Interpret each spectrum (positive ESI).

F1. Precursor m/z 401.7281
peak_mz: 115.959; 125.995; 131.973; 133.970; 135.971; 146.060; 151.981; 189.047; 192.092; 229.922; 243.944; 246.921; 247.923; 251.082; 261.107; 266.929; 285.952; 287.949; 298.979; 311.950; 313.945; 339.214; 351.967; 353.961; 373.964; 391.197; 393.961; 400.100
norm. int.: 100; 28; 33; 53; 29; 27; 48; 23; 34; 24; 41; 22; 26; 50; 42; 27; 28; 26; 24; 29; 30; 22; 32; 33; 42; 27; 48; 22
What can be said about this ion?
Reads as inorganic or metal-containing ion. Elutes at 104 s.

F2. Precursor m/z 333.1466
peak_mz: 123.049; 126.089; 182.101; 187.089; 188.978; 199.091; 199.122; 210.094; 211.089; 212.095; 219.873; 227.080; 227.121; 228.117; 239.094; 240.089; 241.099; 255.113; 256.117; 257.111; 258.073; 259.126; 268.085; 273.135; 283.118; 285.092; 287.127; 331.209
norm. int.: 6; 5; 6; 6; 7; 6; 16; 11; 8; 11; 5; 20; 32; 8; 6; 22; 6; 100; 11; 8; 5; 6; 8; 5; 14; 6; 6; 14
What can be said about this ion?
Best ion formula, uncertain: C17H21N2O5+. Elutes at 136 s.
Fragment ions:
  199.122 = C13H15N2+
  212.095 = C13H12N2O+•
  227.080 = C10H13NO5+•
  240.089 = C14H12N2O2+•
  255.113 = C15H15N2O2+ (C2H6O3 lost)
Possible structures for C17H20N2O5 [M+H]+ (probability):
  COC(=O)C1C(c2ccc(OC)cc2)c2c([nH][nH]c2=O)CC1(C)O: 23%
  COC(=O)C1C(c2cccc(OC)c2)c2c([nH][nH]c2=O)CC1(C)O: 13%
  something else: 64%

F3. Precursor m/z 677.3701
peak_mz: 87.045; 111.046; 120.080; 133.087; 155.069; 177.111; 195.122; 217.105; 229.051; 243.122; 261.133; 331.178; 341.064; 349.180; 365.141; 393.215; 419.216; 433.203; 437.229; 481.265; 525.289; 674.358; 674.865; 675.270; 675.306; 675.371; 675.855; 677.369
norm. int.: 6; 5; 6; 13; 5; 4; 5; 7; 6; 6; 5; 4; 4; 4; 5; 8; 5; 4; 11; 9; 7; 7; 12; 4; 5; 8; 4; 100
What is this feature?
By mass alone: 133.087 C6H13O3+, 87.045 C4H7O2+. Elutes at 152 s.

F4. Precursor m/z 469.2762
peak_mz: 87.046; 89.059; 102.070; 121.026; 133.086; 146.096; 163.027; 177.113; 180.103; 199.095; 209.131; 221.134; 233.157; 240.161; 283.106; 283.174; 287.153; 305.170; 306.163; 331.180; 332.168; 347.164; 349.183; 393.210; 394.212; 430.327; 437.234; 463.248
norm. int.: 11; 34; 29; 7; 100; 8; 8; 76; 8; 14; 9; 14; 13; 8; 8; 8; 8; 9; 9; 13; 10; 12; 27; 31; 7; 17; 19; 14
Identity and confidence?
By mass alone: 146.096 C10H12N+, 89.059 C4H9O2+. Elutes at 183 s.

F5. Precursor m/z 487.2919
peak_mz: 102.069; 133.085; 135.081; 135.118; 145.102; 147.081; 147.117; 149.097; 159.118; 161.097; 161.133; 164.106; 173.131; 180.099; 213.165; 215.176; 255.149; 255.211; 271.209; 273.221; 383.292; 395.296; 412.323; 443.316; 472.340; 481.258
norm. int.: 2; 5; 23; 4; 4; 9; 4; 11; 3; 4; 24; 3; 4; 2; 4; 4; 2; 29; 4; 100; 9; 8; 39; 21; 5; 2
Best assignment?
By mass alone: 161.133 C12H17+, 149.097 C10H13O+, 135.081 C9H11O+. Elutes at 210 s.

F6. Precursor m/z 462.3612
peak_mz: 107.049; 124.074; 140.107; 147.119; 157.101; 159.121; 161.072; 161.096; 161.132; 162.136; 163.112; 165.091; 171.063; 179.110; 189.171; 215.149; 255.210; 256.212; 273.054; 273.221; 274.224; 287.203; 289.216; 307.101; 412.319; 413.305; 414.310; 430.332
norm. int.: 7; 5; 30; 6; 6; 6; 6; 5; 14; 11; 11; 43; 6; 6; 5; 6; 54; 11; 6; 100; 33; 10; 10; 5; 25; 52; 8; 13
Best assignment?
Best ion formula, uncertain: C28H48NO4+. Likely class: Steroids and steroid derivatives. Elutes at 214 s.
Fragment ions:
  107.049 = C7H7O+
  140.107 = C8H14NO+
  157.101 = C12H13+
  161.096 = C11H13O+
  161.132 = C12H17+
  163.112 = C11H15O+
  165.091 = C10H13O2+
  255.210 = C19H27+
  273.221 = C19H29O+
  289.216 = C19H29O2+
  412.319 = C27H42NO2+ (CH6O2 lost)
  413.305 = C27H41O3+ (CH7NO lost)
  430.332 = C27H44NO3+ (CH4O lost)

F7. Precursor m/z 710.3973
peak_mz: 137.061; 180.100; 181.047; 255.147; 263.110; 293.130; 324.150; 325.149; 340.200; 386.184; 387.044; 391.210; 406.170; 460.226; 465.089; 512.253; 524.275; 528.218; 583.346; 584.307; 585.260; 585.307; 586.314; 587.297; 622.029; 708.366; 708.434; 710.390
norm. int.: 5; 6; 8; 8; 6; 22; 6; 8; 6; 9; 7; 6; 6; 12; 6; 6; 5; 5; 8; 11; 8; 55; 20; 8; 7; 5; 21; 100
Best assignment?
By mass alone: 137.061 C8H9O2+. Elutes at 216 s.

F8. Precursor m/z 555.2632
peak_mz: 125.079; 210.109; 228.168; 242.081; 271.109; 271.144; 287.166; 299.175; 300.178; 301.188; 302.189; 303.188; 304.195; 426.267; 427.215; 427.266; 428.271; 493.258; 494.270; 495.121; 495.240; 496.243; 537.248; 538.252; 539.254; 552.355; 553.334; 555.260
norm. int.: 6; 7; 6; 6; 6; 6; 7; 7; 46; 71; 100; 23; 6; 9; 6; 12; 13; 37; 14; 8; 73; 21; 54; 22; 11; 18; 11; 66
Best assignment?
Mass differences fit H2O to 537.248, C2H4O2 to 495.240. Elutes at 223 s.

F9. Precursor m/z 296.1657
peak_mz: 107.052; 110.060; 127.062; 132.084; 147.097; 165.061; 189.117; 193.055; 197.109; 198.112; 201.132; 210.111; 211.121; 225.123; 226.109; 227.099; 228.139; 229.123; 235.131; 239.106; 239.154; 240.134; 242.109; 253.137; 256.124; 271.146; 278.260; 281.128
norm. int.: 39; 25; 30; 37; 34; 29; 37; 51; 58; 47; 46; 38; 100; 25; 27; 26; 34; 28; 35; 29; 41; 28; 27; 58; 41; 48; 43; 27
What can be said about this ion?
Best ion formula, uncertain: C19H22NO2+. Much of the strong signal is not assigned to this ion. Elutes at 224 s.

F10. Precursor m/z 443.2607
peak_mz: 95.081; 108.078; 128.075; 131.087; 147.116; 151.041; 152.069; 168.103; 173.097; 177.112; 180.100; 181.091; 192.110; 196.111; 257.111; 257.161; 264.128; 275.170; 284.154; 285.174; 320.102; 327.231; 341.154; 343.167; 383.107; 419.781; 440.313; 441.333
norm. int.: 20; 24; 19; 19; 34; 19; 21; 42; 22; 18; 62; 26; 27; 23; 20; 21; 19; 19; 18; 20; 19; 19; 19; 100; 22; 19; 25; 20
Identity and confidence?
By mass alone: 168.103 C9H14NO2+, 147.116 C11H15+. Elutes at 237 s.

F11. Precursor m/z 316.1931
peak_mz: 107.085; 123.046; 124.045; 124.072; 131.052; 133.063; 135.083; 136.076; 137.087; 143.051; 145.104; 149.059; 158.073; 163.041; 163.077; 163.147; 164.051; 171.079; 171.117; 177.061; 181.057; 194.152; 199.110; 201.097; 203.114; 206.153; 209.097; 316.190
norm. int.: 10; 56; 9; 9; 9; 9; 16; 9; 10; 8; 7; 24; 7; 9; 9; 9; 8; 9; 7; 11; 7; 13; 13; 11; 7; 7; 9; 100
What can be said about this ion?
By mass alone: 107.085 C8H11+. Elutes at 266 s.

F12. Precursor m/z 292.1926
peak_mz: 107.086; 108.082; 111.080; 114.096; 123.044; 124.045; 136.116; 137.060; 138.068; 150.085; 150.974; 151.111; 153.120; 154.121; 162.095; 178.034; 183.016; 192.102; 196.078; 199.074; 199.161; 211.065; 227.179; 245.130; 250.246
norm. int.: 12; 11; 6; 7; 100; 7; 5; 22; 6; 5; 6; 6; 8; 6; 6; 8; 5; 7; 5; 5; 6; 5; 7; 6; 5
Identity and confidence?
Ion C17H26NO3+, likely [M+H]+ of C17H25NO3; structure open. Elutes at 286 s.
Fragment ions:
  107.086 = C8H11+
  108.082 = C7H10N+
  111.080 = C7H11O+
  123.044 = C7H7O2+
  137.060 = C8H9O2+
  151.111 = C10H15O+
  192.102 = C11H14NO2+
Possible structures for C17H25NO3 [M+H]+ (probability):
  CCOc1cc(C2NCCC3(O)CCCCC23)ccc1O: 21%
  something else: 79%

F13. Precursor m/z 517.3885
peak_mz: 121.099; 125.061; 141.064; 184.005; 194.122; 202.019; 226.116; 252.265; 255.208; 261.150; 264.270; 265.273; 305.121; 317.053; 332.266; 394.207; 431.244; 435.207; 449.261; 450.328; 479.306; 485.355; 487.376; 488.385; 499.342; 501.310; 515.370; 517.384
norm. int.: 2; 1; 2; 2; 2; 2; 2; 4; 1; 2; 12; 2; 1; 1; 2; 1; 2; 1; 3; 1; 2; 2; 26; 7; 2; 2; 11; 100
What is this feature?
Mass differences fit CH2O to 487.376. By mass alone: 125.061 C7H9O2+. Elutes at 356 s.

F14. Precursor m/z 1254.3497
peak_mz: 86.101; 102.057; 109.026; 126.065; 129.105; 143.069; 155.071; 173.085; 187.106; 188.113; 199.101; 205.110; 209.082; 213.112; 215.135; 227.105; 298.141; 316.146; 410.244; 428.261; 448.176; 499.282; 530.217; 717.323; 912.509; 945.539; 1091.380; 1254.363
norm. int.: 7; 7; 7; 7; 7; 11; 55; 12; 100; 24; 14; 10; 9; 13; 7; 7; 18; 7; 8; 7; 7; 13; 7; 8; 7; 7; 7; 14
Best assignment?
By mass alone: 155.071 C8H11O3+, 126.065 C5H8N3O+. Elutes at 358 s.

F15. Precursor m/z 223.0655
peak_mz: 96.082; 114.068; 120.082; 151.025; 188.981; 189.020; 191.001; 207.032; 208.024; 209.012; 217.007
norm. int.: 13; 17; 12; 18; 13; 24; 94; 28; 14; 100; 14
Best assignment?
Reads as iron adduct ion (FeC7H19O4+). Elutes at 374 s.

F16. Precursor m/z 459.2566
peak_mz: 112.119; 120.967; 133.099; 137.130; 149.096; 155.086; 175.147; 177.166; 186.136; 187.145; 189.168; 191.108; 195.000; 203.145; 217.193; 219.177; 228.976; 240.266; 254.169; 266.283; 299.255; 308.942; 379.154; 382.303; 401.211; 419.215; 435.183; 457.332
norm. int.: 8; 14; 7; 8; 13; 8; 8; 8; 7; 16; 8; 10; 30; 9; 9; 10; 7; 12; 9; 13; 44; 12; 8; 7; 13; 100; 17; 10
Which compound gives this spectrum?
By mass alone: 155.086 C12H11+. Elutes at 374 s.

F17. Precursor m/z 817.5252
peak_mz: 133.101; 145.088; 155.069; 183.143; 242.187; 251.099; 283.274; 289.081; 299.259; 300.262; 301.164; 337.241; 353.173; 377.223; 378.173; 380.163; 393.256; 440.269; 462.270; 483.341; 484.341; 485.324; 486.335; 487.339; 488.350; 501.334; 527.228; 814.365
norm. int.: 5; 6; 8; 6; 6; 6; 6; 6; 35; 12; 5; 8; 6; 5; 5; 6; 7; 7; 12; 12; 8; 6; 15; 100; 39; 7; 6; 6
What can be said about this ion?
By mass alone: 133.101 C10H13+. Elutes at 380 s.

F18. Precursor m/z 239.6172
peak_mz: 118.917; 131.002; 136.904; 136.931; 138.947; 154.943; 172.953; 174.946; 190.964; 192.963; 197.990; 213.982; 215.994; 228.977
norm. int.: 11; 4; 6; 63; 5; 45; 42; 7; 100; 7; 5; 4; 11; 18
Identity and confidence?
Reads as inorganic or metal-containing ion. Elutes at 380 s.

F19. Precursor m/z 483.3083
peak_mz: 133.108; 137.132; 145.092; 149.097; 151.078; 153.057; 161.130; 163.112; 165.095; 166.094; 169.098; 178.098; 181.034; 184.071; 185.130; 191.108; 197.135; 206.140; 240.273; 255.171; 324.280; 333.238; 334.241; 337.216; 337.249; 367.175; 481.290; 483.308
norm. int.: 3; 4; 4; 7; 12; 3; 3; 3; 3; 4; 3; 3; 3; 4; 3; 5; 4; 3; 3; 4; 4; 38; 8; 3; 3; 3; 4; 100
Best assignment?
By mass alone: 163.112 C11H15O+. Elutes at 388 s.

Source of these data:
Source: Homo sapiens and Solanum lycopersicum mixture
MS platform: maXis
Preparation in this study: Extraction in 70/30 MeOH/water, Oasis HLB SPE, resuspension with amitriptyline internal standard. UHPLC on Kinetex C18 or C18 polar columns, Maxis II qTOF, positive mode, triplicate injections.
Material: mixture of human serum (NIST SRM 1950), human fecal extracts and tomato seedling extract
Extract: 70/30 methanol/water, SPE Oasis HLB
Serum percent: 0
Project: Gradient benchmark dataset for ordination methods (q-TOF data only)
